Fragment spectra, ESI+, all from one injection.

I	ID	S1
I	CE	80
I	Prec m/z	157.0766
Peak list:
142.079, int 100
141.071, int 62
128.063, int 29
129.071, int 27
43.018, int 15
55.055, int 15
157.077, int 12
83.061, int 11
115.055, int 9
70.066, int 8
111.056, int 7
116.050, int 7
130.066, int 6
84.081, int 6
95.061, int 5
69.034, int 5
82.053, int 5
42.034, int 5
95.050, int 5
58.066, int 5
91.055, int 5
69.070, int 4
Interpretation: Ion formula probably C10H9N2+. This spectrum alone may not be enough to confirm it. Some main peaks are unassigned, so the spectrum may be mixed.

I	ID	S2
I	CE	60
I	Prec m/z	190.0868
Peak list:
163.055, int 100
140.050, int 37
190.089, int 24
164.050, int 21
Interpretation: Ion formula probably C11H12NO2+.

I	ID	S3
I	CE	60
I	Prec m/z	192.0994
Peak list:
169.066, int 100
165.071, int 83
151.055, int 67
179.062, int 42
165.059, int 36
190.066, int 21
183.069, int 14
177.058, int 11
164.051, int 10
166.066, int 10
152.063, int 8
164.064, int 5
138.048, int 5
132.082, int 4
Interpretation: No formula scored well. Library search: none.

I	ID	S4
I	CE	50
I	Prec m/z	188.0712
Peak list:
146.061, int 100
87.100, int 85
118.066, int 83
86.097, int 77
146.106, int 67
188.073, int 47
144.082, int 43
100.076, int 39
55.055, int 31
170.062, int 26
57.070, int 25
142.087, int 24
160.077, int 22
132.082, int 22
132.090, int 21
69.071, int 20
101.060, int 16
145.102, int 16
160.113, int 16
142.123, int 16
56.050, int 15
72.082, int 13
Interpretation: Composition C11H10NO2+; not identified further.

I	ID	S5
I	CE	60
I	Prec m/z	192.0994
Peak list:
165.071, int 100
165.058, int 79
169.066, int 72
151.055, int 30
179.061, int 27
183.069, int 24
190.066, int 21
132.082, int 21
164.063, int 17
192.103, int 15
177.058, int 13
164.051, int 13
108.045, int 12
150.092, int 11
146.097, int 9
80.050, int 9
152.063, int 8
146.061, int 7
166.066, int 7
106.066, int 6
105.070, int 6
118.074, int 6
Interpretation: Fragments with one fitting formula: 150.092 C9H12NO+, 80.050 C5H6N+. No formula scored well. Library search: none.

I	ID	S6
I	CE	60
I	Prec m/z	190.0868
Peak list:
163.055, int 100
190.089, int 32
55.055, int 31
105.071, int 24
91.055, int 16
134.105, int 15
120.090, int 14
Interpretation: Ion formula probably C11H12NO2+. A better scan would help confirm this.

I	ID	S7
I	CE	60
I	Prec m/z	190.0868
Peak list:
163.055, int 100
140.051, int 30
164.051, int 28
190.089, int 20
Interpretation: Ion formula probably C11H12NO2+.

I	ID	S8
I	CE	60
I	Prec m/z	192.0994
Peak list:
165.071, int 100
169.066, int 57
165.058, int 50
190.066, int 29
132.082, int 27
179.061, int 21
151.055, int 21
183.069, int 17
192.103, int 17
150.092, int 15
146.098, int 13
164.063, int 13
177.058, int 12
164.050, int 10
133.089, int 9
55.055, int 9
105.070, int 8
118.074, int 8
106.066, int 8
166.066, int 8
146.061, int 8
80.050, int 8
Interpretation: Fragments with one fitting formula: 150.092 C9H12NO+, 80.050 C5H6N+, 55.055 C4H7+. No formula scored well. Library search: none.

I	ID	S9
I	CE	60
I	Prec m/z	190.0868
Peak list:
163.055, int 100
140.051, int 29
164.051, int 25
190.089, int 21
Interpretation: Ion formula probably C11H12NO2+.

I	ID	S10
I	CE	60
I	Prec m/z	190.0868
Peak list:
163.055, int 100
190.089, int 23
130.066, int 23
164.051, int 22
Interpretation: Ion formula probably C11H12NO2+. A better scan would help confirm this.

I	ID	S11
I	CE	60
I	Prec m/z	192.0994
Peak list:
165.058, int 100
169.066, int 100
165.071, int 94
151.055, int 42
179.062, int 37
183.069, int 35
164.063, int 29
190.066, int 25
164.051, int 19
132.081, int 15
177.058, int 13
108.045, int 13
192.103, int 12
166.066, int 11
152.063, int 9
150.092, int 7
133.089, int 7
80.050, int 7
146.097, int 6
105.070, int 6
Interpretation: Fragments with one fitting formula: 80.050 C5H6N+. No formula scored well. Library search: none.

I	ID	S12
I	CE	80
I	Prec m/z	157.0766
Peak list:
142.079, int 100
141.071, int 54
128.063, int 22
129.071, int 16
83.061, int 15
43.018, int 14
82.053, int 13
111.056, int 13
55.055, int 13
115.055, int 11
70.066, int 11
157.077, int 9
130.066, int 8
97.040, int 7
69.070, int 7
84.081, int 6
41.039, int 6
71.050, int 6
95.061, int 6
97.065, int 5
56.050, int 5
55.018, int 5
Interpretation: Fragments with one fitting formula: 130.066 C9H8N+, 129.071 C10H9+, 115.055 C9H7+, 69.070 C5H9+, 55.055 C4H7+, 41.039 C3H5+. No formula scored well. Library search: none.

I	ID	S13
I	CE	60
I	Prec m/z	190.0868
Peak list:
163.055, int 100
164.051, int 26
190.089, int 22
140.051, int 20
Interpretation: Ion formula probably C11H12NO2+.

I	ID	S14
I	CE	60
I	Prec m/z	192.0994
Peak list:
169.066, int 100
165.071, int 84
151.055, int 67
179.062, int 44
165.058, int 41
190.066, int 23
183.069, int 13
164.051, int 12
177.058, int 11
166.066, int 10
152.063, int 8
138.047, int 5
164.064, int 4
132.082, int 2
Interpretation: No formula scored well. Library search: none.

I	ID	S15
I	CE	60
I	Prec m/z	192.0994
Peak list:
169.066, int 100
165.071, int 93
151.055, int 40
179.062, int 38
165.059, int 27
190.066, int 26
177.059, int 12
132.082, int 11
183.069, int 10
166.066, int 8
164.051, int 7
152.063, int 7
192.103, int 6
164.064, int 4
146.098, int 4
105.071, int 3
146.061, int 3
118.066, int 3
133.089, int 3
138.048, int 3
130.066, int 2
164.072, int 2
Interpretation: No formula scored well. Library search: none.

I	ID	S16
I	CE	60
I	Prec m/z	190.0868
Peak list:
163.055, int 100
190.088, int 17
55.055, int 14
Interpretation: Ion formula probably C11H12NO2+. A better scan would help confirm this.

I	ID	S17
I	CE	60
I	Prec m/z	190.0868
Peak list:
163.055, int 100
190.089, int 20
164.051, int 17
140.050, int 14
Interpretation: Ion formula probably C11H12NO2+.

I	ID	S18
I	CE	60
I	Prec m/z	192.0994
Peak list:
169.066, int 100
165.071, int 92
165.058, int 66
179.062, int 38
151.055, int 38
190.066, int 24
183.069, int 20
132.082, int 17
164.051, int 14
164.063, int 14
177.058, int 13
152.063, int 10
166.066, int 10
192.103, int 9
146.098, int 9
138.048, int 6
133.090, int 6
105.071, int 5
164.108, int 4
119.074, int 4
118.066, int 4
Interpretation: No formula scored well. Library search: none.

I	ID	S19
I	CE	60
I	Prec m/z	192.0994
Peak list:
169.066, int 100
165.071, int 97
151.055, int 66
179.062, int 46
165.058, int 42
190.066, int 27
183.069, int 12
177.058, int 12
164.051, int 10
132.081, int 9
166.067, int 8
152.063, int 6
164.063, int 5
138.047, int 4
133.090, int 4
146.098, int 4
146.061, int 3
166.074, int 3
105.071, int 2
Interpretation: No formula scored well. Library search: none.

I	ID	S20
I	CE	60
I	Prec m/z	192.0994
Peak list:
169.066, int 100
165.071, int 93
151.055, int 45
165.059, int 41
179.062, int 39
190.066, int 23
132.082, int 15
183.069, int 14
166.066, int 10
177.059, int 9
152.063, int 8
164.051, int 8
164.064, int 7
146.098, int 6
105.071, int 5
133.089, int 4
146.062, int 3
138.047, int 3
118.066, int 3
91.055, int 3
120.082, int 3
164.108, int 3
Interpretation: No formula scored well. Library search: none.

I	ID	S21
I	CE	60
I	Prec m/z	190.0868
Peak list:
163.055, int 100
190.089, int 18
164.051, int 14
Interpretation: Ion formula probably C11H12NO2+.

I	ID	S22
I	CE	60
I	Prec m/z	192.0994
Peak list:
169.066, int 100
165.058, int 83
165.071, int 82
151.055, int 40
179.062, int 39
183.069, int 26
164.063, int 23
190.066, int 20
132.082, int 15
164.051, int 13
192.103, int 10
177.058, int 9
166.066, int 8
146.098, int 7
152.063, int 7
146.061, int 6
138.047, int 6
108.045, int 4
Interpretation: No formula scored well. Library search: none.

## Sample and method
MS platform: Thermo Orbitrap Exploris 480
Clinical group: healthy control
Material: feces
Extract: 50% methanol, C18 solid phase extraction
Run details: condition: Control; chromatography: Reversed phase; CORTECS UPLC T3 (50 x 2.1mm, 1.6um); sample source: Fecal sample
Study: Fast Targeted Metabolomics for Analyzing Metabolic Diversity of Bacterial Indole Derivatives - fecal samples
